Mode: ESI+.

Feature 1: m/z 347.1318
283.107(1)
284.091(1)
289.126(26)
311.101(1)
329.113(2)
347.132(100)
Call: Ion formula probably C13H24NaO9+. Elutes at 232 s.
Peak assignments: 289.126: C11H22NaO7+ loss of C2H2O2 | 347.132: precursor
Candidates for C13H24O9 [M+Na]+, with the chance of each: COC(=O)COCCOCCOCCOCCOCC(=O)O, p=46% | none of these, p=54%

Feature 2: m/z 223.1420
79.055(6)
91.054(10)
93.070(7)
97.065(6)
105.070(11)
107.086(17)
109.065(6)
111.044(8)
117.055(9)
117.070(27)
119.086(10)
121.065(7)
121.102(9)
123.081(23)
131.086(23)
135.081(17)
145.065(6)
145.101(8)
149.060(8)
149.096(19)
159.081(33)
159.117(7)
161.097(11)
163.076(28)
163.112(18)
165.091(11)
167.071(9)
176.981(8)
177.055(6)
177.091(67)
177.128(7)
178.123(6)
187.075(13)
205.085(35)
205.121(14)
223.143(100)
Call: Ion formula C10H20N2NaO2+; adduct and structure open. This ion alone may not settle the call. Elutes at 232 s.

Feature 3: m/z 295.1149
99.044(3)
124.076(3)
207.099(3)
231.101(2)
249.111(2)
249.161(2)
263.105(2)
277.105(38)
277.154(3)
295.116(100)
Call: Ion formula probably C13H20NaO6+. Elutes at 232 s.
Peak assignments: 99.044: C5H7O2+ loss of C8H13NaO4 | 207.099: C10H16NaO3+ loss of C3H4O3 | 249.111: C12H18NaO4+ loss of CH2O2 | 277.105: C13H18NaO5+ loss of H2O | 295.116: precursor

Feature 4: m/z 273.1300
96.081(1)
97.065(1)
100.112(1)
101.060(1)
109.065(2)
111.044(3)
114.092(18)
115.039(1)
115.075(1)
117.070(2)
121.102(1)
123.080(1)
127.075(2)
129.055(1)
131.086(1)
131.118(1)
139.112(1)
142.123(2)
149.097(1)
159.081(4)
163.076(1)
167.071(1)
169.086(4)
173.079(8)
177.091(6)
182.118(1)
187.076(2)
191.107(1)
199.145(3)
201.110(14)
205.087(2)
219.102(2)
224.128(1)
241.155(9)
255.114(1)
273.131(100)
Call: Ion formula probably C11H22NaO6+. This scan alone may not settle the call. Elutes at 233 s.
Peak assignments: 97.065: C6H9O+ loss of C5H13NaO5 | 101.060: C5H9O2+ loss of C6H13NaO4 | 109.065: C7H9O+ loss of C4H13NaO5 | 111.044: C6H7O2+ loss of C5H15NaO4 | 115.039: C5H7O3+ loss of C6H15NaO3 | 115.075: C6H11O2+ loss of C5H11NaO4 | 117.070: C9H9+ loss of C2H13NaO6 | 121.102: C9H13+ loss of C2H9NaO6 | 123.080: C8H11O+ loss of C3H11NaO5 | 127.075: C7H11O2+ loss of C4H11NaO4 | 129.055: C6H9O3+ loss of C5H13NaO3 | 131.086: C10H11+ loss of CH11NaO6 | 139.112: C9H15O+ loss of C2H7NaO5 | 149.097: C10H13O+ loss of CH9NaO5 | 163.076: C10H11O2+ loss of CH11NaO4 | 167.071: C9H11O3+ loss of C2H11NaO3 | 169.086: C9H13O3+ loss of C2H9NaO3 | 173.079: C6H14NaO4+ loss of C5H8O2 | 177.091: C11H13O2+ loss of H9NaO4 | 201.110: C8H18NaO4+ loss of C3H4O2 | 273.131: precursor

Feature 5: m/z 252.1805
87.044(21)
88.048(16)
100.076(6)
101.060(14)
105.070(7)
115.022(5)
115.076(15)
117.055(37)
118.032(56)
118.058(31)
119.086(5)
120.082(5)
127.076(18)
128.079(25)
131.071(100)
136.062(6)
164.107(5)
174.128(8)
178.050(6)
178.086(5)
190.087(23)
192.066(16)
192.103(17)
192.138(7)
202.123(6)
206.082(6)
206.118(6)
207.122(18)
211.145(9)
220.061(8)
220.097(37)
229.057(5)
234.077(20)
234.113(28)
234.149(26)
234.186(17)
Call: Precursor loses C2H7N to 207.122. Fragments with one fitting formula: 136.062 C5H6N5+, 119.086 C9H11+. No confident formula. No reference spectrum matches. Elutes at 233 s.

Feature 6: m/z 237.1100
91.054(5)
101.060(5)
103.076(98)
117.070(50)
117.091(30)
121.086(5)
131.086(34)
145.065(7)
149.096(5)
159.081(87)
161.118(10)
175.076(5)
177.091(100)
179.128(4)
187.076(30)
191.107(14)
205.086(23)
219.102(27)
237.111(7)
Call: Fragments with one fitting formula: 161.118 C8H17O3+, 117.091 C6H13O2+, 103.076 C5H11O2+. Ranked ion formulas (unconfirmed): C11H18NaO4+ (score 0.30, explains 76%). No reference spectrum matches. Elutes at 233 s.

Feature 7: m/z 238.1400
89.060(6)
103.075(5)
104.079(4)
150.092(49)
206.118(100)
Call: Fragments with one fitting formula: 89.060 C4H9O2+. No confident formula. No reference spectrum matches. Elutes at 235 s.

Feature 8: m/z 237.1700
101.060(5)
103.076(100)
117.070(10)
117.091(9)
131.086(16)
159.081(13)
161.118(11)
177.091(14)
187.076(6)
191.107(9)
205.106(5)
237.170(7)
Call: Ion C11H25O5+, likely [M+H]+ of C11H24O5; structure open. Likely class: Organooxygen compounds. This scan alone may not settle the call. Elutes at 236 s.
Peak assignments: 101.060: C5H9O2+ loss of C6H16O3 | 103.076: C5H11O2+ loss of C6H14O3 | 117.070: C9H9+ loss of C2H16O5 | 117.091: C6H13O2+ loss of C5H12O3 | 161.118: C8H17O3+ loss of C3H8O2 | 237.170: precursor

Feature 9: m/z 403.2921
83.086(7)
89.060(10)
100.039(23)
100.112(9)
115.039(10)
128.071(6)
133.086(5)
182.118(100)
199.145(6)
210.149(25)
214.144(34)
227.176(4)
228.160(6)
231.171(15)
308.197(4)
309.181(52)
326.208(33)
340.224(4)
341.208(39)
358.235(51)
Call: Precursor loses C2H7N to 358.235. Fragments with one fitting formula: 133.086 C6H13O3+, 128.071 C6H10NO2+, 115.039 C5H7O3+, 100.112 C6H14N+, 100.039 C4H6NO2+, 89.060 C4H9O2+, 83.086 C6H11+. Ranked ion formulas (unconfirmed): C19H39N4O5+ (score 0.37, explains 84%). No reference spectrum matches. Elutes at 237 s.

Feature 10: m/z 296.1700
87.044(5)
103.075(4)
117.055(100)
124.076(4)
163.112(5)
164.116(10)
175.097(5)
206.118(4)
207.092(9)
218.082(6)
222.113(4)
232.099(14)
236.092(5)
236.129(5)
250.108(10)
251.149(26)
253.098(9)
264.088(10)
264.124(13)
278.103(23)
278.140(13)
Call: Precursor loses CH3NO to 251.149. Fragments with one fitting formula: 117.055 C5H9O3+. Ranked ion formulas (unconfirmed): C12H26NO7+ (score 0.16, explains 39%). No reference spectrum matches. Elutes at 239 s.

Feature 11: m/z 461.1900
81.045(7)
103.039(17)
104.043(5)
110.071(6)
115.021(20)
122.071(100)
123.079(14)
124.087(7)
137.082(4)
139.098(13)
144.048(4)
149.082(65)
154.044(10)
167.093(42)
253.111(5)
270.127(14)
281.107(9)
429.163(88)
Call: Precursor loses CH4O to 429.163. Fragments with one fitting formula: 167.093 C7H11N4O+, 149.082 C7H9N4+, 139.098 C6H11N4+, 124.087 C6H10N3+, 122.071 C6H8N3+, 110.071 C5H8N3+, 103.039 C4H7O3+, 81.045 C4H5N2+. No confident formula. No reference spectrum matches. Elutes at 240 s.

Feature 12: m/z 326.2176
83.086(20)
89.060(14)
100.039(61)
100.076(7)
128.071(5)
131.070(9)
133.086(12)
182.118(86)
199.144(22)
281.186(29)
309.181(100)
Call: Ion formula C14H32NO7+; adduct and structure open. Elutes at 241 s.

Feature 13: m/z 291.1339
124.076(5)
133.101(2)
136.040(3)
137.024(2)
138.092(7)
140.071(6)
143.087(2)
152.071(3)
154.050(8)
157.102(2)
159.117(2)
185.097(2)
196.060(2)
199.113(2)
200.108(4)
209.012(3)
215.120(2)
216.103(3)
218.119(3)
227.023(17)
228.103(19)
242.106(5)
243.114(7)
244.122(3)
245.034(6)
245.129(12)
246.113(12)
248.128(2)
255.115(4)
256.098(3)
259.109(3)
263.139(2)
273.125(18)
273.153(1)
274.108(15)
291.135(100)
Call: Ion C15H19N2O4+, likely [M+H]+ of C15H18N2O4; structure open. Elutes at 242 s.
Peak assignments: 124.076: C7H10NO+ loss of C8H9NO3 | 133.101: C10H13+ loss of C5H6N2O4 | 136.040: C7H6NO2+ loss of C8H13NO2 | 137.024: C7H5O3+ loss of C8H14N2O | 138.092: C8H12NO+ loss of C7H7NO3 | 140.071: C7H10NO2+ loss of C8H9NO2 | 152.071: C8H10NO2+ loss of C7H9NO2 | 154.050: C7H8NO3+ loss of C8H11NO | 157.102: C12H13+ loss of C3H6N2O4 | 159.117: C12H15+ loss of C3H4N2O4 | 185.097: C13H13O+ loss of C2H6N2O3 | 196.060: C9H10NO4+ loss of C6H9N | 199.113: C14H15O+ loss of CH4N2O3 | 200.108: C13H14NO+ loss of C2H5NO3 | 216.103: C13H14NO2+ loss of C2H5NO2 | 218.119: C13H16NO2+ loss of C2H3NO2 | 228.103: C14H14NO2+ loss of CH5NO2 | 242.106: C14H14N2O2+• | 243.114: C14H15N2O2+ loss of CH4O2 | 245.129: C14H17N2O2+ loss of CH2O2 | 246.113: C14H16NO3+ loss of CH3NO | 248.128: C14H18NO3+ loss of HNCO | 256.098: C15H14NO3+ loss of H2O + NH3 | 259.109: C14H15N2O3+ loss of CH4O | 263.139: C14H19N2O3+ loss of CO | 274.108: C15H16NO4+ loss of NH3 | 291.135: precursor

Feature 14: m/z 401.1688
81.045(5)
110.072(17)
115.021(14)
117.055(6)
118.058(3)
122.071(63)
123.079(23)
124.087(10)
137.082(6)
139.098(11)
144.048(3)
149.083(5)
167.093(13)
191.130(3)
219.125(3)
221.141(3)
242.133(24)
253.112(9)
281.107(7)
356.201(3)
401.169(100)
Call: Fragments with one fitting formula: 167.093 C7H11N4O+, 149.083 C7H9N4+, 139.098 C6H11N4+, 137.082 C6H9N4+, 124.087 C6H10N3+, 122.071 C6H8N3+, 117.055 C5H9O3+, 110.072 C5H8N3+, 81.045 C4H5N2+. Commonly read as 110.072 (histidine immonium), though other structures fit. No confident formula. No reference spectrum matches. Elutes at 244 s.

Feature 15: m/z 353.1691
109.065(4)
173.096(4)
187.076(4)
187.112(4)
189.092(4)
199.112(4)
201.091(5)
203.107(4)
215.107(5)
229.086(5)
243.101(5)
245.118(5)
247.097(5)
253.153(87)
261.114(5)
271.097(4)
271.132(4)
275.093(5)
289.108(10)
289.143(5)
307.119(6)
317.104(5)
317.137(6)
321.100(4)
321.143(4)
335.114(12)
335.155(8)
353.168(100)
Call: Ion formula probably C15H26N2NaO6+. Elutes at 244 s.
Peak assignments: 109.065: C7H9O+ | 173.096: C12H13O+ loss of C3H13N2NaO5 | 187.076: C12H11O2+ loss of C3H15N2NaO4 | 187.112: C13H15O+ loss of C2H11N2NaO5 | 189.092: C12H13O2+ loss of C3H13N2NaO4 | 199.112: C14H15O+ loss of CH11N2NaO5 | 201.091: C13H13O2+ loss of C2H13N2NaO4 | 203.107: C13H15O2+ loss of C2H11N2NaO4 | 215.107: C14H15O2+ loss of CH11N2NaO4 | 229.086: C14H13O3+ loss of CH13N2NaO3 | 247.097: C14H15O4+ loss of CH11N2NaO2 | 253.153: C11H22N2NaO3+ loss of C4H4O3 | 321.143: C14H22N2NaO5+ loss of CH4O | 353.168: precursor

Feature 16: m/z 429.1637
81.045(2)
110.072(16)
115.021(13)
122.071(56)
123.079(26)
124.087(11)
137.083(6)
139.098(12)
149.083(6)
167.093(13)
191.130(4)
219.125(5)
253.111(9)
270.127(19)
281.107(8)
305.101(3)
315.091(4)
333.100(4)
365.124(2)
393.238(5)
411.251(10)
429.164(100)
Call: Fragments with one fitting formula: 167.093 C7H11N4O+, 149.083 C7H9N4+, 139.098 C6H11N4+, 137.083 C6H9N4+, 124.087 C6H10N3+, 122.071 C6H8N3+, 110.072 C5H8N3+. Commonly read as 110.072 (histidine immonium), though other structures fit. No confident formula. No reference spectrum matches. Elutes at 245 s.

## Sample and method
Organism: Pseudo-nitzschia subpacifica
MS platform: Q-Exactive
Run details: extract: filtered (DOM); material: culture dissolved organic matter
Data set: Pseudonitzschia Metabolomes
